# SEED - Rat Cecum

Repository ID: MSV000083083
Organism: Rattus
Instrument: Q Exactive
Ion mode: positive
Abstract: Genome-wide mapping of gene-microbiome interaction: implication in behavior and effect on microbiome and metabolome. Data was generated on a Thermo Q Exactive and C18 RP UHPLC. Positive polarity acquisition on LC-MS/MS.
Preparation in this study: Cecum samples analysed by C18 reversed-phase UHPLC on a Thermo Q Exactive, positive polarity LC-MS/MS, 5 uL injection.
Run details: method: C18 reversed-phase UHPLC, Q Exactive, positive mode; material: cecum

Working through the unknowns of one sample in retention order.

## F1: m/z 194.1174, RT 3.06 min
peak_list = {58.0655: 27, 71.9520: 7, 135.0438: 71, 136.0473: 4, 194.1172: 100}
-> Mass differences fit C3H9N to 135.0438. [M]+ of C11H16NO2; best candidate, uncertain: (4-carboxyphenyl)methyl-trimethylazanium, C[N+](C)(C)Cc1ccc(C(=O)O)cc1. Confidence 0.58.
Possible structures for C11H16NO2 [M]+ (probability): (4-carboxyphenyl)methyl-trimethylazanium, C[N+](C)(C)Cc1ccc(C(=O)O)cc1: 0.58 | (3-carboxyphenyl)methyl-trimethylazanium, C[N+](C)(C)Cc1cccc(C(=O)O)c1: 0.06 | other: 0.36

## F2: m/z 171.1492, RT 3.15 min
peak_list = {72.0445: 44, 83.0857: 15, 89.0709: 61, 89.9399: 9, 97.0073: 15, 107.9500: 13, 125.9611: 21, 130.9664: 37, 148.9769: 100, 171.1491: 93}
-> Ion formula probably C9H19N2O+.

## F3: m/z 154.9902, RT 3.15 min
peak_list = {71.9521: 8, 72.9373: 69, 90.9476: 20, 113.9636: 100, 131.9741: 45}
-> Reads as inorganic or metal-containing ion. Confidence 0.80.

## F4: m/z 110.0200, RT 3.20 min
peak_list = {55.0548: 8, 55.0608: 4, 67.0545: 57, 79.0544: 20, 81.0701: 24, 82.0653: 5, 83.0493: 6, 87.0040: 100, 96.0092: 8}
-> Reads as magnesium adduct ion (MgC2H4N3O+). This scan alone may not settle the call. Confidence 0.90.

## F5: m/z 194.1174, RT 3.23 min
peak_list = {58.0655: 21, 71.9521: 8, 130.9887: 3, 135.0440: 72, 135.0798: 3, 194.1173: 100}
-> Mass differences fit C3H9N to 135.0440. [M]+ of C11H16NO2; best candidate, uncertain: (4-carboxyphenyl)methyl-trimethylazanium, C[N+](C)(C)Cc1ccc(C(=O)O)cc1. Confidence 0.57.
Possible structures for C11H16NO2 [M]+ (probability): (4-carboxyphenyl)methyl-trimethylazanium, C[N+](C)(C)Cc1ccc(C(=O)O)cc1: 0.57 | (3-carboxyphenyl)methyl-trimethylazanium, C[N+](C)(C)Cc1cccc(C(=O)O)c1: 0.06 | other: 0.37

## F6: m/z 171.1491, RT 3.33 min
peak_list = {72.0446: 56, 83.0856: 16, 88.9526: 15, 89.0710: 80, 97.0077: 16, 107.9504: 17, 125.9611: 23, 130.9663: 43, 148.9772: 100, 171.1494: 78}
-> Ion formula probably C9H19N2O+.

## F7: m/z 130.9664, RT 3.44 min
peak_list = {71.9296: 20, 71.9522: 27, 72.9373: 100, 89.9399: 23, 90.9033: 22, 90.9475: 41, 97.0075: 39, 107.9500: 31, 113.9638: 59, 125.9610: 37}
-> Reads as inorganic or metal-containing ion. Confidence 0.80.

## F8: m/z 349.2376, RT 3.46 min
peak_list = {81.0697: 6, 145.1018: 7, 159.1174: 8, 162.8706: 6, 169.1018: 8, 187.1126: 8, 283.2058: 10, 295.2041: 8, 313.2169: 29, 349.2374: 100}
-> Mass differences fit 2 H2O to 313.2169. Composition C21H33O4+; not identified further. Confidence 1.00.
Possible structures for C21H34O5 [M+H-H2O]+ (probability): CC12CCC(O)CC1CCC1C2C(O)CC2(C)C1CCC2(O)C(=O)CO: 0.30 | other: 0.70

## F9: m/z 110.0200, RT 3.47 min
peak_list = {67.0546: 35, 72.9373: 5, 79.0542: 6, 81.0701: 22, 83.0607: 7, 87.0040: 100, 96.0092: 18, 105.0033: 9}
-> Reads as magnesium adduct ion (MgC2H4N3O+). This scan alone may not settle the call. Confidence 0.90.

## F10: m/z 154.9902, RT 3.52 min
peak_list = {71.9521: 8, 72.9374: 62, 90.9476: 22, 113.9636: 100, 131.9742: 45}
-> Reads as inorganic or metal-containing ion. Confidence 0.80.

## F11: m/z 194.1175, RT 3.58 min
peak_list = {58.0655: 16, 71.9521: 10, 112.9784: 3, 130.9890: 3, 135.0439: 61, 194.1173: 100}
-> Mass differences fit C3H9N to 135.0439. Ion C11H16NO2+, likely [M]+ of C11H16NO2; structure open. Confidence 0.80.
Possible structures for C11H16NO2 [M]+ (probability): (4-carboxyphenyl)methyl-trimethylazanium, C[N+](C)(C)Cc1ccc(C(=O)O)cc1: 0.48 | (3-carboxyphenyl)methyl-trimethylazanium, C[N+](C)(C)Cc1cccc(C(=O)O)c1: 0.03 | other: 0.49

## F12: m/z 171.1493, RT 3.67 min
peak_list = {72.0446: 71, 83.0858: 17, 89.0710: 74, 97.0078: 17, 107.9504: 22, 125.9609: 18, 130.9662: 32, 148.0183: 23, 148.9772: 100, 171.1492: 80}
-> Ion formula probably C9H19N2O+.

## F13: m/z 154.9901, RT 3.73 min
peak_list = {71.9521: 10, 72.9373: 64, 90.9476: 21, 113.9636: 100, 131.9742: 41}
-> Reads as inorganic or metal-containing ion. Confidence 0.80.

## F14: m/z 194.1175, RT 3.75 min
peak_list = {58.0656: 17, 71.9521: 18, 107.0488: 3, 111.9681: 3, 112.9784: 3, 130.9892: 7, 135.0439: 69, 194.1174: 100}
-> Mass differences fit C3H9N to 135.0439. Ion C11H16NO2+, likely [M]+ of C11H16NO2; structure open. Confidence 0.81.
Possible structures for C11H16NO2 [M]+ (probability): (4-carboxyphenyl)methyl-trimethylazanium, C[N+](C)(C)Cc1ccc(C(=O)O)cc1: 0.48 | (3-carboxyphenyl)methyl-trimethylazanium, C[N+](C)(C)Cc1cccc(C(=O)O)c1: 0.03 | other: 0.49

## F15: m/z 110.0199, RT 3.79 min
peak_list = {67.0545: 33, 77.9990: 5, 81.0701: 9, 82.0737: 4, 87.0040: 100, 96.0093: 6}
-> Reads as magnesium adduct ion (MgC2H4N3O+). This scan alone may not settle the call. Confidence 0.90.

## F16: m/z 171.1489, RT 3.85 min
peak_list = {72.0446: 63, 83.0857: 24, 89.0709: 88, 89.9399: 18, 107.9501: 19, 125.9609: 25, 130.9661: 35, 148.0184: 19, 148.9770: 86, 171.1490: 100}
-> [M+H]+ of C9H18N2O; best candidate, uncertain: 3-Cyclohexyl-1,1-dimethylurea, CN(C)C(=O)NC1CCCCC1.

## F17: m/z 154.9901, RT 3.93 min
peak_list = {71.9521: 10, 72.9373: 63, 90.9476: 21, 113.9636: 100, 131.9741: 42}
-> Reads as inorganic or metal-containing ion. Confidence 0.80.

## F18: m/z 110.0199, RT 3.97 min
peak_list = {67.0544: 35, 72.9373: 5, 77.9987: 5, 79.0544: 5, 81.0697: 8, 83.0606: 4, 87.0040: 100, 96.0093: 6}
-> Reads as magnesium adduct ion (MgC2H4N3O+). This scan alone may not settle the call. Confidence 0.90.

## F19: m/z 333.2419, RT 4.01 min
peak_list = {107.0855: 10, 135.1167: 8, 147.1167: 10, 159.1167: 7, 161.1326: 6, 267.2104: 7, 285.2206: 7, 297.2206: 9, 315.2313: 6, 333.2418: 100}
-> Mass differences fit H2O to 315.2313, 2 H2O to 297.2206. Fragment formulas: 297.2206 C21H29O+, 285.2206 C20H29O+, 159.1167 C12H15+, 147.1167 C11H15+, 135.1167 C10H15+, 107.0855 C8H11+. Tentatively Alfaxalone, CC(=O)C1CCC2C3CCC4CC(O)CCC4(C)C3C(=O)CC12C or a related isomer (C21H32O3, [M+H]+). Confidence 0.63.
Possible structures for C21H32O3 [M+H]+ (probability): Alfaxalone, CC(=O)C1CCC2C3CCC4CC(O)CCC4(C)C3C(=O)CC12C: 0.47 | CC(=O)C1CCC2C3CCC4CC(O)CCC4(C)C3C3OC3C12C: 0.06 | other: 0.47

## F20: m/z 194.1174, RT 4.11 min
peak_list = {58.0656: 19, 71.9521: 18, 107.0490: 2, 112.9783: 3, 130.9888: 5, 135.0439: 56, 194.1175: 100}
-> Mass differences fit C3H9N to 135.0439. Peaks explained: 135.0439 C8H7O2+, 107.0490 C7H7O+, 58.0656 C3H8N+. Ion C11H16NO2+, likely [M]+ of C11H16NO2; structure open. Confidence 0.81.
Possible structures for C11H16NO2 [M]+ (probability): (4-carboxyphenyl)methyl-trimethylazanium, C[N+](C)(C)Cc1ccc(C(=O)O)cc1: 0.48 | (3-carboxyphenyl)methyl-trimethylazanium, C[N+](C)(C)Cc1cccc(C(=O)O)c1: 0.03 | other: 0.49

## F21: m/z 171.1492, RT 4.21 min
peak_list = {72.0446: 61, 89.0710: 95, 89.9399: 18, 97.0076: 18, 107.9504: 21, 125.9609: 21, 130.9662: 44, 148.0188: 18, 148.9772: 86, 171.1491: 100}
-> [M+H]+ of C9H18N2O; best candidate, uncertain: 3-Cyclohexyl-1,1-dimethylurea, CN(C)C(=O)NC1CCCCC1.

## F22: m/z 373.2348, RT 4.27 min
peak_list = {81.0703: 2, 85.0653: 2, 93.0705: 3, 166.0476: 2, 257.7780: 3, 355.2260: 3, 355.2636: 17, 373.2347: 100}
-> Ion formula probably C21H34NaO4+. This scan alone may not settle the call.

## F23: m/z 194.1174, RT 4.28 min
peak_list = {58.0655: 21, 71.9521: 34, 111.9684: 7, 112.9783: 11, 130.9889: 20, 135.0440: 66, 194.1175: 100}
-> Mass differences fit C3H9N to 135.0440. Fragment formulas: 135.0440 C8H7O2+, 58.0655 C3H8N+. Ion C11H16NO2+, likely [M]+ of C11H16NO2; structure open. Confidence 0.81.
Possible structures for C11H16NO2 [M]+ (probability): (4-carboxyphenyl)methyl-trimethylazanium, C[N+](C)(C)Cc1ccc(C(=O)O)cc1: 0.48 | (3-carboxyphenyl)methyl-trimethylazanium, C[N+](C)(C)Cc1cccc(C(=O)O)c1: 0.03 | other: 0.49

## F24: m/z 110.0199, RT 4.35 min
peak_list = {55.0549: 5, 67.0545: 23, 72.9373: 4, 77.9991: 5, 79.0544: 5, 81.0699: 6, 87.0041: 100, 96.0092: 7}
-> Reads as magnesium adduct ion (MgC2H4N3O+). This scan alone may not settle the call. Confidence 0.90.

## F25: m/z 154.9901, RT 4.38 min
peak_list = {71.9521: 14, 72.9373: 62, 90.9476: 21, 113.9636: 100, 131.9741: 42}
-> Reads as inorganic or metal-containing ion. Confidence 0.80.

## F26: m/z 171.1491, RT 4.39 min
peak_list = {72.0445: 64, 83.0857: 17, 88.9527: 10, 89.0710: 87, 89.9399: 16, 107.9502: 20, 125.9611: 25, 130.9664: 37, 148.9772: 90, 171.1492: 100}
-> Ion formula probably C9H19N2O+.

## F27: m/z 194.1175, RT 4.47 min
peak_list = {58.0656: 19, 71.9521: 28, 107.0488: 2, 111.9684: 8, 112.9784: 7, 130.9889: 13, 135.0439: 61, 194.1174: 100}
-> Mass differences fit C3H9N to 135.0439. Ion C11H16NO2+, likely [M]+ of C11H16NO2; structure open. Confidence 0.81.
Possible structures for C11H16NO2 [M]+ (probability): (4-carboxyphenyl)methyl-trimethylazanium, C[N+](C)(C)Cc1ccc(C(=O)O)cc1: 0.48 | (3-carboxyphenyl)methyl-trimethylazanium, C[N+](C)(C)Cc1cccc(C(=O)O)c1: 0.03 | other: 0.49

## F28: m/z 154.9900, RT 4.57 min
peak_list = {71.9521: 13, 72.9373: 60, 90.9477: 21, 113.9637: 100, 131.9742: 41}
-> Reads as inorganic or metal-containing ion. Confidence 0.80.

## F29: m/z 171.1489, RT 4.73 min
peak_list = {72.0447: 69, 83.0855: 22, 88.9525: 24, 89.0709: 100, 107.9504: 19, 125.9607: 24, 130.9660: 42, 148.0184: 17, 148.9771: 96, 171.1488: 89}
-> Fragment formulas: 89.0709 C3H9N2O+, 83.0855 C6H11+, 72.0447 C3H6NO+. [M+H]+ of C9H18N2O; best candidate, uncertain: 3-Cyclohexyl-1,1-dimethylurea, CN(C)C(=O)NC1CCCCC1.

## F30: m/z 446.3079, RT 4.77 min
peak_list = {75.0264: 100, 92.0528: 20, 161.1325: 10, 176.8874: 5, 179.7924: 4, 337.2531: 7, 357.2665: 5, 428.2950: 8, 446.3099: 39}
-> Ion formula probably C27H44NO2S+. Confidence 0.51.
Possible structures for C27H45NO3S [M+H-H2O]+ (probability): CSCCNC(=O)CCC(C)C1CCC2C3C(=O)CC4CC(O)CCC4(C)C3CCC12C (in silico): 0.14 | other: 0.86

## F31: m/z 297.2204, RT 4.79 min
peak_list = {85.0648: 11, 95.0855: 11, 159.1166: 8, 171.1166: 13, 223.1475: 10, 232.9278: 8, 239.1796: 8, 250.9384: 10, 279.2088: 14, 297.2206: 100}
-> Composition C21H29O+; not identified further. Confidence 0.96.

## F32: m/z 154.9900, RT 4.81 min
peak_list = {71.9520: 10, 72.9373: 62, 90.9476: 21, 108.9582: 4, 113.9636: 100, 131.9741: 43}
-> Reads as inorganic or metal-containing ion. Confidence 0.80.

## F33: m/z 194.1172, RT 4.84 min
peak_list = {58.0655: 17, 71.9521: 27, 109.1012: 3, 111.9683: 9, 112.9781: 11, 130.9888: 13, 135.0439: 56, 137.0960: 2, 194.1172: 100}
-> Mass differences fit C3H9N to 135.0439. Ion C11H16NO2+, likely [M]+ of C11H16NO2; structure open. Confidence 0.81.
Possible structures for C11H16NO2 [M]+ (probability): (4-carboxyphenyl)methyl-trimethylazanium, C[N+](C)(C)Cc1ccc(C(=O)O)cc1: 0.48 | (3-carboxyphenyl)methyl-trimethylazanium, C[N+](C)(C)Cc1cccc(C(=O)O)c1: 0.03 | other: 0.49

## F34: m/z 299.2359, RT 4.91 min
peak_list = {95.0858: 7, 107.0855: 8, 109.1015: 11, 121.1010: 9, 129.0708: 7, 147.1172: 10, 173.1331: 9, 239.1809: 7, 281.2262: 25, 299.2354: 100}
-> Mass differences fit H2O to 281.2262. Assigned ions: 281.2262 C21H29+, 173.1331 C13H17+, 147.1172 C11H15+, 121.1010 C9H13+, 109.1015 C8H13+, 107.0855 C8H11+. Ion C21H31O+, likely [M+H]+ of C21H30O; structure open. Confidence 0.71.
Possible structures (probability): pregnenolone, CC(=O)C1CCC2C3CC=C4CC(O)CCC4(C)C3CCC12C as [M+H-H2O]+: 0.16 | CC=C1C(=O)CC2C3CCC4=CCCCC4(C)C3CCC12C as [M+H]+: 0.08 | Aglawone, CC=C1C(=O)CC2C3CCC4CC(O)CCC4(C)C3CCC12C as [M+H-H2O]+: 0.07 | COC1=CC2=CCC3C(CCC4(C)C5CC(C5)C34)C2(C)CC1 as [M+H]+: 0.04 | other: 0.65
